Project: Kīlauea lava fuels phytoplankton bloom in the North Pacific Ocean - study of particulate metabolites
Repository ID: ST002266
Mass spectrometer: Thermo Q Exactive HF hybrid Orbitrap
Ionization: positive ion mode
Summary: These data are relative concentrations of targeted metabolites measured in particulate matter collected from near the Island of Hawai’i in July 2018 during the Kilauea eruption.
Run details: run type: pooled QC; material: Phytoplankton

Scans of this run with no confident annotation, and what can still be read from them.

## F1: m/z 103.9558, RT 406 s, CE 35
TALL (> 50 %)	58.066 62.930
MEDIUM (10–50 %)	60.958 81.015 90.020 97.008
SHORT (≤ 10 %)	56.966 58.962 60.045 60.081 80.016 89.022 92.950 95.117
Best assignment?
No confident formula. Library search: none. The spectrum may be mixed.

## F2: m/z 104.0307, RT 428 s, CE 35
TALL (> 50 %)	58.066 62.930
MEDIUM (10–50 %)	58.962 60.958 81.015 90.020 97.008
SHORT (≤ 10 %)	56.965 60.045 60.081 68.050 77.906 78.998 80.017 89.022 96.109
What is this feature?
No confident formula. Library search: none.

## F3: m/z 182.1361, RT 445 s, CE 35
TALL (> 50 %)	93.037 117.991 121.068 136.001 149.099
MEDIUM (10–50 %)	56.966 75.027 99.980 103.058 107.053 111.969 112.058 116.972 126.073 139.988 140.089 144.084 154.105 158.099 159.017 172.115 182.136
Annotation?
Precursor loses C2H4 to 154.105, C3H6 to 140.089, C4H8 to 126.073. No confident formula. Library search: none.

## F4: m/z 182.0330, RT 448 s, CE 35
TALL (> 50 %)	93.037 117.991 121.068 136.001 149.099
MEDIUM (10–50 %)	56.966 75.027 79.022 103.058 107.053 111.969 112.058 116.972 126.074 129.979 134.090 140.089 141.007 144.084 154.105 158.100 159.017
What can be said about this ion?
No confident formula. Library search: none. The spectrum may be mixed.

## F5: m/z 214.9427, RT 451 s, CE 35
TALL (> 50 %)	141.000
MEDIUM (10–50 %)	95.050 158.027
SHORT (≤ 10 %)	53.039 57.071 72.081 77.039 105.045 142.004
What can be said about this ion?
No confident formula. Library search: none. The spectrum may be mixed.

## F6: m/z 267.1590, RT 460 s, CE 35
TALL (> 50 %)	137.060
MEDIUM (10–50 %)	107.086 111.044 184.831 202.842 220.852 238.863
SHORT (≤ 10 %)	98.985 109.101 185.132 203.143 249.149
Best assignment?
Ion formula probably C15H23O4+. (p = 0.85).
Candidates for C15H22O4 [M+H]+, with the chance of each: 8-(4-hydroxy-3-methoxyphenyl)octanoic acid, COc1cc(CCCCCCCC(=O)O)ccc1O (0.13); Gingerol, CCCC(O)CC(=O)CCc1ccc(O)c(OC)c1 (0.05); none of these (0.82)
Peak formulas, by exact mass: 107.086 C8H11+; 109.101 C8H13+; 111.044 C6H7O2+; 137.060 C8H9O2+; 185.132 C14H17+; 203.143 C14H19O+; 249.149 C15H21O3+

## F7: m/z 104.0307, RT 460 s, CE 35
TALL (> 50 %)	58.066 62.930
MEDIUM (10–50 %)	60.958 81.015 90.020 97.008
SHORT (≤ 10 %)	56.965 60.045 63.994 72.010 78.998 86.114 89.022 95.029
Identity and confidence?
No confident formula. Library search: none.

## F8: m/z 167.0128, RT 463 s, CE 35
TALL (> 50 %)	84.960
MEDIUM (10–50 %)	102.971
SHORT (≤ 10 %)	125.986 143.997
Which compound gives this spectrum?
Likely calcium adduct ion: CaC5H7N2O2+. (p = 0.89)

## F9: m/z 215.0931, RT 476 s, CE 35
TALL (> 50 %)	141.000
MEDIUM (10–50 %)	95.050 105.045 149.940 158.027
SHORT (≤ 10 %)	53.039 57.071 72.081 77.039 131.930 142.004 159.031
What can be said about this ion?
No confident formula. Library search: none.

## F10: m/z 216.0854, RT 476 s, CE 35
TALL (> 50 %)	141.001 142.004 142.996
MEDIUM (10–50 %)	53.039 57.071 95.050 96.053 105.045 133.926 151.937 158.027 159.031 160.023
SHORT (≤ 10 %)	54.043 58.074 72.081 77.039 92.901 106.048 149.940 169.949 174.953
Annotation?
Precursor loses C4H8 to 160.023. No confident formula. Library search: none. The spectrum may be mixed.

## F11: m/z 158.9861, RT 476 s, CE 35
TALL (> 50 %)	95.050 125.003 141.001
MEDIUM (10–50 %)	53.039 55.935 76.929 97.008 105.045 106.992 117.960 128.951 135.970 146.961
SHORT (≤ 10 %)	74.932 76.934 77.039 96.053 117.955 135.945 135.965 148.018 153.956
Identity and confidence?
No confident formula. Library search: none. The spectrum may be mixed.

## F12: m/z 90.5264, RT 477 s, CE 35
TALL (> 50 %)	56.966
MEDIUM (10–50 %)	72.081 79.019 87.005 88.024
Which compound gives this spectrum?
No confident formula. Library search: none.

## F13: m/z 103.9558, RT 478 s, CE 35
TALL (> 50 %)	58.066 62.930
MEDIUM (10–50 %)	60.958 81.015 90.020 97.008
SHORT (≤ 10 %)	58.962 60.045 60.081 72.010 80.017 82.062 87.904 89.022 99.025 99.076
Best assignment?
No confident formula. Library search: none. The spectrum may be mixed.

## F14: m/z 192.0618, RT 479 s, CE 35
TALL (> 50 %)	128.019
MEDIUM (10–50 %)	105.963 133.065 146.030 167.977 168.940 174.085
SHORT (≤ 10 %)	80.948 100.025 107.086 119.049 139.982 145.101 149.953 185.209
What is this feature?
No confident formula. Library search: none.

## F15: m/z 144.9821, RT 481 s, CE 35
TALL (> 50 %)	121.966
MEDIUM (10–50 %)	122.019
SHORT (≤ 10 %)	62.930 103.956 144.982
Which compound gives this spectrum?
Likely inorganic or metal-containing ion. (p = 0.80)

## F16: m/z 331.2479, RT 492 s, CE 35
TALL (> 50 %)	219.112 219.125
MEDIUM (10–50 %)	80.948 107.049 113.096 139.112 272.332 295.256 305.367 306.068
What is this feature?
No confident formula. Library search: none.

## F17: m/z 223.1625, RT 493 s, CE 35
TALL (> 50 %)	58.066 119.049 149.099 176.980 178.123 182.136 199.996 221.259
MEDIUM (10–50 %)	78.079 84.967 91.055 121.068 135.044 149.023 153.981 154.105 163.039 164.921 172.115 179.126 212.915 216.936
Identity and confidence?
No confident formula. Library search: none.

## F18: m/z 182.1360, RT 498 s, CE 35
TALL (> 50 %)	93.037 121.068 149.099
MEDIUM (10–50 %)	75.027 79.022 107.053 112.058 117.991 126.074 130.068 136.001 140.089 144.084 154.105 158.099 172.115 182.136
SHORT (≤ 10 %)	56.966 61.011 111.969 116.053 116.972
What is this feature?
Precursor loses C2H4 to 154.105, C3H6 to 140.089, C4H8 to 126.074. No confident formula. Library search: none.

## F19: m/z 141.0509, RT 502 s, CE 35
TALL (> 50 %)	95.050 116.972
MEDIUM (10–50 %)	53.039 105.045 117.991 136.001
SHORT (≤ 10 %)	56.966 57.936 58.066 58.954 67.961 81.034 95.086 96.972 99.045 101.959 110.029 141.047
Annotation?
No confident formula. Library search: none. The spectrum may be mixed.

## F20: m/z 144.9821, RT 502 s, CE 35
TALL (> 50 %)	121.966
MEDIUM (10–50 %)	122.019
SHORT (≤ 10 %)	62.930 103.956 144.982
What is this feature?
Likely inorganic or metal-containing ion. (p = 0.80)

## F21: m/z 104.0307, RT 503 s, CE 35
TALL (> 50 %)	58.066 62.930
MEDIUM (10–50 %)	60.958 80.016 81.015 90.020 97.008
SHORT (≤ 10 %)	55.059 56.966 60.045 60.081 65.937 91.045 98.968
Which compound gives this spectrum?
No confident formula. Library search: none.

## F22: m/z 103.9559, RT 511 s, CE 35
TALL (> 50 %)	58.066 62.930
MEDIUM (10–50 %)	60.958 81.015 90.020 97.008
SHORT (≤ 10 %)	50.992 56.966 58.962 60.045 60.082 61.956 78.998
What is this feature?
No confident formula. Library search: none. The spectrum may be mixed.
